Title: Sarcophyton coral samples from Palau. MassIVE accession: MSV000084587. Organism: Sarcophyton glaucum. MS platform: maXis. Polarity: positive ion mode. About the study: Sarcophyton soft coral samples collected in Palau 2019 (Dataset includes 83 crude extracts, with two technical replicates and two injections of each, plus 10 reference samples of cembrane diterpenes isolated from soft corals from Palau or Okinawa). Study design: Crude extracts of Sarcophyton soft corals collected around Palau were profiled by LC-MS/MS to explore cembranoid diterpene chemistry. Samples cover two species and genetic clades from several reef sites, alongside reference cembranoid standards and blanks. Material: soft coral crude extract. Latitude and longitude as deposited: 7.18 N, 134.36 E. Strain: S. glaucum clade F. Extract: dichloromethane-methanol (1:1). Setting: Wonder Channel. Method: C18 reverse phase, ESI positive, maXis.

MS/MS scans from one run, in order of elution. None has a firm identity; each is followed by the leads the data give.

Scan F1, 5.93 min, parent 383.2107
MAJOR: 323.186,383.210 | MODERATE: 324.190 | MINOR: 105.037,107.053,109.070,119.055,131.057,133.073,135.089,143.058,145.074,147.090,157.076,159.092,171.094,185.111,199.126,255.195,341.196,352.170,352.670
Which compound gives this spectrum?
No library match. Formula: undetermined. Fragments with one fitting formula: 157.076 C10H9N2+.

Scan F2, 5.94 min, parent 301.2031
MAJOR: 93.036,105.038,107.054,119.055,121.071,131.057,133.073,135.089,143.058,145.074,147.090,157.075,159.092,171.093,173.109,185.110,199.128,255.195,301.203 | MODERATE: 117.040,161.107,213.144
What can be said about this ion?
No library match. Formula: undetermined. Fragments with one fitting formula: 161.107 C10H13N2+.

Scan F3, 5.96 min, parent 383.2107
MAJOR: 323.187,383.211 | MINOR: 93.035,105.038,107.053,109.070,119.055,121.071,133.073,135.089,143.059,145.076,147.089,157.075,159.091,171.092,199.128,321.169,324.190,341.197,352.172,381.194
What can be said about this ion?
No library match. Formula: undetermined. Fragments with one fitting formula: 171.092 C11H11N2+, 145.076 C9H9N2+.

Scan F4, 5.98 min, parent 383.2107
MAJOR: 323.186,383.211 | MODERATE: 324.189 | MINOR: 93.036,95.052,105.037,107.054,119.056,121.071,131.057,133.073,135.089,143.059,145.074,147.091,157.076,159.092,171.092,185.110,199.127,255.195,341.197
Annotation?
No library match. Formula: undetermined. Fragments with one fitting formula: 157.076 C10H9N2+.

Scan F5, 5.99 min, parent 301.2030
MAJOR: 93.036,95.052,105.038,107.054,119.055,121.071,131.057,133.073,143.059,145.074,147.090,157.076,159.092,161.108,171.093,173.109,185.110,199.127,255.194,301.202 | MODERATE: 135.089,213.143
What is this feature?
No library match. Formula: undetermined. Fragments with one fitting formula: 161.108 C10H13N2+, 157.076 C10H9N2+.

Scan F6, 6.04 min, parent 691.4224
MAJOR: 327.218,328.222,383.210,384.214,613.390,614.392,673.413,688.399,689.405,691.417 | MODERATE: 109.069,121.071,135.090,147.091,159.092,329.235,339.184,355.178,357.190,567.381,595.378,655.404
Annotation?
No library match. Formula: undetermined.

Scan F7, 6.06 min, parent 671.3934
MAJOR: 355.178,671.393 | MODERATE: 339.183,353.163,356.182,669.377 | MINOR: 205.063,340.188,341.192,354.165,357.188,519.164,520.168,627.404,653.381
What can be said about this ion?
Ion formula probably C40H56NaO7+. Another ion of the same compound would help confirm this.

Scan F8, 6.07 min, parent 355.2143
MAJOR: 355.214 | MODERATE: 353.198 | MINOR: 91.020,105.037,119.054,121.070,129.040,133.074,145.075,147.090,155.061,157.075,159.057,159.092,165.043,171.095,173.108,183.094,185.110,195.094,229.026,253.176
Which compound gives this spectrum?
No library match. Formula: undetermined. Fragments with one fitting formula: 155.061 C10H7N2+.

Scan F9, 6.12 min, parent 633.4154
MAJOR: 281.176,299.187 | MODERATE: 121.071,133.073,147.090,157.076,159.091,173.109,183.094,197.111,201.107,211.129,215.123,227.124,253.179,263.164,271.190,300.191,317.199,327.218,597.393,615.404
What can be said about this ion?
Composition C40H57O6+; not identified further. Another ion of the same compound would help confirm this.

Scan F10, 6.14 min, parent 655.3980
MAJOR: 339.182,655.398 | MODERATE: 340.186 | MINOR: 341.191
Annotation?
Composition C40H56NaO6+; not identified further.

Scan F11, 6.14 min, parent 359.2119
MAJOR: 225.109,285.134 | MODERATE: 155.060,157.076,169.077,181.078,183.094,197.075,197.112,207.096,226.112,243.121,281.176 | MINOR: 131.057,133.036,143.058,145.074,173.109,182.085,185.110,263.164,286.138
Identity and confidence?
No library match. Formula: undetermined. Fragments with one fitting formula: 157.076 C10H9N2+.

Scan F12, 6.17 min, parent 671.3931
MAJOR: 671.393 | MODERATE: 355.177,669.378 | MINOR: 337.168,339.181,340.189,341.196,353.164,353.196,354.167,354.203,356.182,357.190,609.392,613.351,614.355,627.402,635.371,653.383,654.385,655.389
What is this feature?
Ion formula probably C40H56NaO7+. Another ion of the same compound would help confirm this.

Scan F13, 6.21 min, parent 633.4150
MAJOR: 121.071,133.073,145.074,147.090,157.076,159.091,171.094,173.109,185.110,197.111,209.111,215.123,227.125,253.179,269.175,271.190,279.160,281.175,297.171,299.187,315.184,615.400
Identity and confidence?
Ion formula probably C40H57O6+. Another ion of the same compound would help confirm this. Much of the strong signal is not assigned to this ion.

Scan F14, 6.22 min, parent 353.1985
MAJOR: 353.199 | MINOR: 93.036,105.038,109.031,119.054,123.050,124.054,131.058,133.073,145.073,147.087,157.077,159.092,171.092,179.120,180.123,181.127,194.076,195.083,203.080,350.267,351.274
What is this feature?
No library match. Formula: undetermined. Fragments with one fitting formula: 171.092 C11H11N2+.

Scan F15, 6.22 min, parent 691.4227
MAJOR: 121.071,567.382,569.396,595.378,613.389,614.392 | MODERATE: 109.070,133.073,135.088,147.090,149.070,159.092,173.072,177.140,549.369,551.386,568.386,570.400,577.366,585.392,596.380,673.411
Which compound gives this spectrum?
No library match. Ranked ion formulas (unconfirmed): C41H54F3N4O2+, score 0.63. If right, neutral C41H53F3N4O2, [M+H]+. Assuming C41H54F3N4O2+: peaks explained: 673.411 C41H52F3N4O+, 595.378 C38H50F3O2+, 585.392 C37H52F3O2+, 577.366 C38H48F3O+, 549.369 C37H48F3+, 177.140 C8H18FN2O+. Mass differences fit H2O to 673.411.

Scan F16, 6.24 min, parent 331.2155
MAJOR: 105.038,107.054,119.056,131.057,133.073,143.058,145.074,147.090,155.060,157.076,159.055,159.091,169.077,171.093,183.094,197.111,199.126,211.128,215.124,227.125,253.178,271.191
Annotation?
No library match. Formula: undetermined. Fragments with one fitting formula: 157.076 C10H9N2+.

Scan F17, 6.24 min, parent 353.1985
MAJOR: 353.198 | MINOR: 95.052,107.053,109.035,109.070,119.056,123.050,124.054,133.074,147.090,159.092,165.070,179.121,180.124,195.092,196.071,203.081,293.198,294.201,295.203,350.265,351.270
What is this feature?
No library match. Formula: undetermined. Fragments with one fitting formula: 165.070 C13H9+.

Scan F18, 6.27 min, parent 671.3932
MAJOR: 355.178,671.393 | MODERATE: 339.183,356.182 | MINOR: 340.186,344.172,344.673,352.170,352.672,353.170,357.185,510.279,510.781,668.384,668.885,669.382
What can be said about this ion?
Ion formula probably C40H56NaO7+. Another ion of the same compound would help confirm this.

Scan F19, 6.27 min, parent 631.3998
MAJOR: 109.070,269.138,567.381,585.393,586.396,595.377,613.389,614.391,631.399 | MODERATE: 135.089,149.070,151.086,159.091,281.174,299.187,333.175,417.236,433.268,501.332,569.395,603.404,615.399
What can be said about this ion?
Ion formula probably C40H55O6+. Another ion of the same compound would help confirm this.

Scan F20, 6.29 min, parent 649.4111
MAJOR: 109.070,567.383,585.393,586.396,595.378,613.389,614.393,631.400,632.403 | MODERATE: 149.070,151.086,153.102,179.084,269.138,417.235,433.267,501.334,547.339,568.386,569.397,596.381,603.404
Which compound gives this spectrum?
Ion formula probably C40H57O7+.

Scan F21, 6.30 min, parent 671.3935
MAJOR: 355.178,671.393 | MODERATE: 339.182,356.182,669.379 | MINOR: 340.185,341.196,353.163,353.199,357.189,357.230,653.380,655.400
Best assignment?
Ion formula probably C40H56NaO7+. Another ion of the same compound would help confirm this.

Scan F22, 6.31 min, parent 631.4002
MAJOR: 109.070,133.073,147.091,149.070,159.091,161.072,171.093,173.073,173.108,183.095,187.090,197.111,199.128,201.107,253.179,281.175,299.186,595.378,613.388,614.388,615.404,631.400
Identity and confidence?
Ion formula probably C40H55O6+. Another ion of the same compound would help confirm this. Much of the strong signal is not assigned to this ion.
